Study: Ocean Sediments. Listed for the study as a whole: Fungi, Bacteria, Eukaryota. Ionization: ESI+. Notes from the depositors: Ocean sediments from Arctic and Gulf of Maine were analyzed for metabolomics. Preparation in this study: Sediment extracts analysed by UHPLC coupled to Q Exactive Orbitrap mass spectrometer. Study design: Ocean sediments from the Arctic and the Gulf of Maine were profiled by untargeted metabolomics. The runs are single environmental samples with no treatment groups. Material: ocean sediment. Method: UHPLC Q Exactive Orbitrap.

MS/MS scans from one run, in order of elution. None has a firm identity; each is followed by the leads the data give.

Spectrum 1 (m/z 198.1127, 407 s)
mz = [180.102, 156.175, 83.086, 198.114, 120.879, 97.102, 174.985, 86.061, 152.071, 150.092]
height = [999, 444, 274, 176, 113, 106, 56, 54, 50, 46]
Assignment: C10H16NO3+; most likely C10H15NO3 as [M+H]+. No structure assigned.
Peaks: 198.114 = C10H16NO3+ precursor; 180.102 = C10H14NO2+; 152.071 = C8H10NO2+; 150.092 = C9H12NO+; 97.102 = C7H13+; 86.061 = C4H8NO+; 83.086 = C6H11+

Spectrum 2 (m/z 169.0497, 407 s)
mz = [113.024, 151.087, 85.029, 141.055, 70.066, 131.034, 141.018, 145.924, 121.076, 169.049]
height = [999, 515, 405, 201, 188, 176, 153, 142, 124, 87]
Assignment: Neutral losses: CO to 141.055, C2H4 to 141.018. Fragments with one fitting formula: 141.055 C7H9O3+, 113.024 C5H5O3+, 85.029 C4H5O2+. Formula: undetermined. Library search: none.

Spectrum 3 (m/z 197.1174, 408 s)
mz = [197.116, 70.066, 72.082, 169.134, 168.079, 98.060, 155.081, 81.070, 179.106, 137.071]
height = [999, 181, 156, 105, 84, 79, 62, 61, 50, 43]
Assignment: Neutral losses: H2O to 179.106. Fragments with one fitting formula: 155.081 C7H11N2O2+, 137.071 C7H9N2O+, 81.070 C6H9+. Formula: undetermined. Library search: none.

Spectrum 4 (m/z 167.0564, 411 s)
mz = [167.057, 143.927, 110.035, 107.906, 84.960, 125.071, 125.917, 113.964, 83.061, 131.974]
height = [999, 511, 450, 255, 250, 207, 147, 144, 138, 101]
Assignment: C6H7N4O2+; most likely C6H6N4O2 as [M+H]+. No structure assigned.

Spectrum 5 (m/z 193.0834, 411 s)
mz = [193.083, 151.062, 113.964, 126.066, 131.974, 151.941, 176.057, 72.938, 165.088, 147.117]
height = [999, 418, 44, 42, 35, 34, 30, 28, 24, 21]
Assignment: Best ion formula, uncertain: C7H9N6O+.
Peaks: 193.083 = C7H9N6O+ precursor; 176.057 = C7H6N5O+; 165.088 = C6H9N6+; 151.062 = C6H7N4O+; 126.066 = C5H8N3O+

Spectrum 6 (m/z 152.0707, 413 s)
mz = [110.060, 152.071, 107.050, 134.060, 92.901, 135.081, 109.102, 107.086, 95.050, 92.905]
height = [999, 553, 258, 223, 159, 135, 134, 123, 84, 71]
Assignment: [M+H]+ of C8H9NO2, probably Acetaminophen, CC(=O)Nc1ccc(O)cc1.
Structure candidates for C8H9NO2 [M+H]+, most likely first: Acetaminophen, CC(=O)Nc1ccc(O)cc1, p=70%; something else, p=30%
Peaks: 152.071 = C8H10NO2+ precursor; 134.060 = C8H8NO+; 110.060 = C6H8NO+; 107.050 = C7H7O+; 95.050 = C6H7O+ (piece *c1ccc(O)cc1)

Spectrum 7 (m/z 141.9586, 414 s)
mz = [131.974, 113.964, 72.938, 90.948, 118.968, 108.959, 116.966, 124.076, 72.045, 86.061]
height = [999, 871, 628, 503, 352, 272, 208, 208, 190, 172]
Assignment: Likely inorganic or metal-containing ion.

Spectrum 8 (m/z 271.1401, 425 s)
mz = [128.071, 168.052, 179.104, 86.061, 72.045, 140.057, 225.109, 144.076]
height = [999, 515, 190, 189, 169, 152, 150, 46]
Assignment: Best ion formula, uncertain: C11H19N4O4+.
Peaks: 179.104 = C6H15N2O4+; 144.076 = C5H10N3O2+; 128.071 = C6H10NO2+; 86.061 = C4H8NO+; 72.045 = C3H6NO+

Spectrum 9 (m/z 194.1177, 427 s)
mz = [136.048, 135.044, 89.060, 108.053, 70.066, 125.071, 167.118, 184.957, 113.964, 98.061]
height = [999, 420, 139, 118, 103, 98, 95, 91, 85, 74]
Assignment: C11H16NO2+; most likely C11H15NO2 as [M+H]+. No structure assigned. Some main peaks are unassigned, so the spectrum may be mixed.

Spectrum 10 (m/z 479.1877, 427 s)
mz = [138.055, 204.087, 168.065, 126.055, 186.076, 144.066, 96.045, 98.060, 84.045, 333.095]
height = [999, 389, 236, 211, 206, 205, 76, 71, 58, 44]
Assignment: [M+H-H2O]+ of C19H32N2O13; probably (NAG)(NAM)-None, CC(=O)NC1C(OC2C(CO)OC(O)C(NC(C)=O)C2OC(C)C(=O)O)OC(CO)C(O)C1O or a near isomer.
Structure candidates, most likely first: (NAG)(NAM)-None, CC(=O)NC1C(OC2C(CO)OC(O)C(NC(C)=O)C2OC(C)C(=O)O)OC(CO)C(O)C1O as [M+H-H2O]+, p=24%; (NAG)(anNAM)-None, CC(=O)NC1C(OC2C3COC(O3)C(NC(C)=O)C2OC(C)C(=O)O)OC(CO)C(O)C1O as [M+H]+, p=7%; beta-MurNAc-(1->4)-GlcpNAc, CC(=O)NC1C(O)OC(CO)C(OC2OC(CO)C(O)C(OC(C)C(=O)O)C2NC(C)=O)C1O as [M+H-H2O]+, p=7%; CC(=O)NC1C(OC(=O)C(C)OC2C(O)C(CO)OC(O)C2NC(C)=O)OC(CO)C(O)C1O as [M+H-H2O]+, p=3%; something else, p=59%
Peaks: 204.087 = C8H14NO5+; 186.076 = C8H12NO4+; 168.065 = C8H10NO3+; 144.066 = C6H10NO3+; 138.055 = C7H8NO2+; 126.055 = C6H8NO2+; 98.060 = C5H8NO+; 96.045 = C5H6NO+; 84.045 = C4H6NO+

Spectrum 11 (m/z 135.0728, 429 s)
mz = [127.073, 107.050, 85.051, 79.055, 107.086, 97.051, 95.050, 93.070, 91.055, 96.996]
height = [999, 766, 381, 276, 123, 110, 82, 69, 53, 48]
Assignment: Formula: undetermined. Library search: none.

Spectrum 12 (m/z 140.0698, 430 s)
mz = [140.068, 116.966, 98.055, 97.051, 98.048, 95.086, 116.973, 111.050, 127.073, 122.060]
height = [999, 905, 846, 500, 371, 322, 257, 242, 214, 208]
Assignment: Neutral losses: H2O to 122.060. Fragments with one fitting formula: 122.060 C7H8NO+, 97.051 C3H5N4+. Formula: undetermined. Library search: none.

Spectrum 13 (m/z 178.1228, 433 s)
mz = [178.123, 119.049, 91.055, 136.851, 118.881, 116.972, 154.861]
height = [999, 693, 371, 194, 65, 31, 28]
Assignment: The ion is C11H16NO+. This scan alone may not settle the call.
Peaks: 178.123 = C11H16NO+ precursor; 119.049 = C8H7O+; 91.055 = C7H7+

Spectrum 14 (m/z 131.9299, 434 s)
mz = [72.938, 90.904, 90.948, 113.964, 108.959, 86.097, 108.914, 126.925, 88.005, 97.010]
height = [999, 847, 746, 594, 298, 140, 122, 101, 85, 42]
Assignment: Likely inorganic or metal-containing ion.

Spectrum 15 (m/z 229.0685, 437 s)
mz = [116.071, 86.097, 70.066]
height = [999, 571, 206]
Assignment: Fragments with one fitting formula: 70.066 C4H8N+. Possible markers: 70.066 (proline immonium). Formula: undetermined. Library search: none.

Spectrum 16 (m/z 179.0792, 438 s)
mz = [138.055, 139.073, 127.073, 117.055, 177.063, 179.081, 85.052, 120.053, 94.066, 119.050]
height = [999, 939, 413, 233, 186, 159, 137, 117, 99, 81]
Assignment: Fragments with one fitting formula: 117.055 C5H9O3+, 94.066 C6H8N+. Candidate ion formulas, none certain: C7H12N2NaO2+ 0.14. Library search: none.

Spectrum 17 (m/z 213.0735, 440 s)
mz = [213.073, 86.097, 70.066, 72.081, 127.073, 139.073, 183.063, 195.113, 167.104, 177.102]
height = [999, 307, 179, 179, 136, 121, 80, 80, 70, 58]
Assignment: Neutral losses: CH2O to 183.063, C2H2O3 to 139.073, C3H2O3 to 127.073. Formula: undetermined. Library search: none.

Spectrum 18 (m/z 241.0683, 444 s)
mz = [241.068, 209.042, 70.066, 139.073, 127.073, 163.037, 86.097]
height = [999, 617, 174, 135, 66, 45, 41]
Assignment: Neutral losses: CH4O to 209.042. Formula: undetermined. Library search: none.

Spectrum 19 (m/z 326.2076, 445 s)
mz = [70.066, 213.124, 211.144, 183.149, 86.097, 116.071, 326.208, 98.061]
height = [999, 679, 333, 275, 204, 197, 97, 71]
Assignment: [M+H]+ of C16H27N3O4; a weak lead is Ile-Pro-Pro, CCC(C)C(N)C(=O)N1CCCC1C(=O)N1CCCC1C(=O)O or something close to it. Class: Polypeptides.
Structure candidates for C16H27N3O4 [M+H]+, most likely first: Ile-Pro-Pro, CCC(C)C(N)C(=O)N1CCCC1C(=O)N1CCCC1C(=O)O, p=57%; Leu-Pro-Pro, CC(C)CC(N)C(=O)N1CCCC1C(=O)N1CCCC1C(=O)O, p=13%; something else, p=30%
Peaks: 326.208 = C16H28N3O4+ precursor; 213.124 = C10H17N2O3+; 211.144 = C11H19N2O2+; 183.149 = C10H19N2O+; 116.071 = C5H10NO2+; 98.061 = C5H8NO+; 86.097 = C5H12N+; 70.066 = C4H8N+

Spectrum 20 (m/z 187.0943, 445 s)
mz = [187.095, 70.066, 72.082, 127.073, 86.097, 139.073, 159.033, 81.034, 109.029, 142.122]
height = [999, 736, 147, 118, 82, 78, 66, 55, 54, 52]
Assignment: Neutral losses: C2H4O2 to 127.073. Formula: undetermined. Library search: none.

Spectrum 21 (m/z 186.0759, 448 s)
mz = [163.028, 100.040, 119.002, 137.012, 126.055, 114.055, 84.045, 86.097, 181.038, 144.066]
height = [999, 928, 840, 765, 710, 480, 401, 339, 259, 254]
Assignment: The ion is C8H12NO4+. This scan alone may not settle the call.
Structure candidates for C8H13NO5 [M+H-H2O]+, most likely first: CC1=NC2C(O1)OC(CO)C(O)C2O, p=10%; 2-Acetamidoglucal, CC(=O)NC1=COC(CO)C(O)C1O, p=3%; CC(=O)NC1C2OCC(O2)C(O)C1O, p=3%; something else, p=84%
Peaks: 144.066 = C6H10NO3+; 126.055 = C6H8NO2+; 114.055 = C5H8NO2+; 100.040 = C4H6NO2+; 86.097 = C5H12N+; 84.045 = C4H6NO+

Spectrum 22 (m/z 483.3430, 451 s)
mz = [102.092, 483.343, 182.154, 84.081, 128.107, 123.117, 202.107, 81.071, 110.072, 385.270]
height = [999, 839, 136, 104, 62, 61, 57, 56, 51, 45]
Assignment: Best ion formula, uncertain: C26H47N2O6+. The call may need more than this one scan.
Structure candidates for C26H43NO6 [M+NH4]+, most likely first: glycocholic acid, CC(CCC(=O)NCC(=O)O)C1CCC2C3C(O)CC4CC(O)CCC4(C)C3CC(O)C12C, p=10%; CC(CCC(=O)O)C1CCC2C3C(O)CC4CC(NCC(=O)O)CCC4(C)C3CC(O)C12C, p=10%; something else, p=80%
Peaks: 483.343 = C26H47N2O6+ precursor; 385.270 = C20H37N2O5+; 202.107 = C9H16NO4+; 182.154 = C11H20NO+; 128.107 = C7H14NO+; 123.117 = C9H15+; 102.092 = C5H12NO+; 84.081 = C5H10N+; 81.071 = C6H9+

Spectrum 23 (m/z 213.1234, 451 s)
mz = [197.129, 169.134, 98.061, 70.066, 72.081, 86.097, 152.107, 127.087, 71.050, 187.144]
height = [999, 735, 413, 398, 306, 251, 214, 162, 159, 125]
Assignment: Best ion formula, uncertain: C10H17N2O3+.
Peaks: 169.134 = C9H17N2O+; 152.107 = C9H14NO+; 127.087 = C6H11N2O+; 98.061 = C5H8NO+; 86.097 = C5H12N+; 72.081 = C4H10N+; 71.050 = C4H7O+; 70.066 = C4H8N+

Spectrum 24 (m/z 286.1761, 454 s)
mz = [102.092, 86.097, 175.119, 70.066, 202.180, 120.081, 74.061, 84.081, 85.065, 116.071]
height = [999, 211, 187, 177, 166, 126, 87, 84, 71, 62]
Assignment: C13H24N3O4+; most likely C13H23N3O4 as [M+H]+. No structure assigned. This scan alone may not settle the call.
Peaks: 202.180 = C11H24NO2+; 120.081 = C8H10N+; 116.071 = C5H10NO2+; 102.092 = C5H12NO+; 86.097 = C5H12N+; 85.065 = C5H9O+; 84.081 = C5H10N+; 74.061 = C3H8NO+; 70.066 = C4H8N+

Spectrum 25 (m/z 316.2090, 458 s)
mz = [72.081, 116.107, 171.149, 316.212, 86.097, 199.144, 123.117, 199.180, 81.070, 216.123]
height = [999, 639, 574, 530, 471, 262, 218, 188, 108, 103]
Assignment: Fragments with one fitting formula: 171.149 C9H19N2O+, 123.117 C9H15+, 116.107 C6H14NO+, 86.097 C5H12N+, 81.070 C6H9+, 72.081 C4H10N+. Possible markers: 86.097 (leucine or isoleucine immonium). Formula: undetermined. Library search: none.

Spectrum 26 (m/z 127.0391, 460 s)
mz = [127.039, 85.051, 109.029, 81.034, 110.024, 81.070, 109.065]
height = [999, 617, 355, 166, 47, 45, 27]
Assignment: The ion is C6H7O3+.

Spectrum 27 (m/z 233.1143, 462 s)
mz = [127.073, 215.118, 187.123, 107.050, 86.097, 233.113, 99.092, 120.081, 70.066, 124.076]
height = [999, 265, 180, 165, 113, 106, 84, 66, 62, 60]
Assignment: Fragments with one fitting formula: 124.076 C7H10NO+, 107.050 C7H7O+, 99.092 C5H11N2+, 86.097 C5H12N+. Candidate ion formulas, none certain: C10H13N6O+ 0.24. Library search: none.

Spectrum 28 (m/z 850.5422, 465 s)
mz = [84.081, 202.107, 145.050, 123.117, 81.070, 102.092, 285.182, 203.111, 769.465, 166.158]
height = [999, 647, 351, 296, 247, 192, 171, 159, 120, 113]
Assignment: Fragments with one fitting formula: 145.050 C6H9O4+, 123.117 C9H15+, 102.092 C5H12NO+, 84.081 C5H10N+, 81.070 C6H9+. Possible markers: 84.081 (lysine or pipecolate immonium). Formula: undetermined. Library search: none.

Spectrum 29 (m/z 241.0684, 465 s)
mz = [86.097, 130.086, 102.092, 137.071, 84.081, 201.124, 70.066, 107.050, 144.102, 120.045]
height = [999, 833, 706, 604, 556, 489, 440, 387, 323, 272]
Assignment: Fragments with one fitting formula: 137.071 C7H9N2O+. Formula: undetermined. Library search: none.

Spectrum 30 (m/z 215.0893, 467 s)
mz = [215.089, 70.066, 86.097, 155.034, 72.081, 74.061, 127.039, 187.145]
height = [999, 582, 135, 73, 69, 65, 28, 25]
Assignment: Fragments with one fitting formula: 74.061 C3H8NO+. Formula: undetermined. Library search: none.
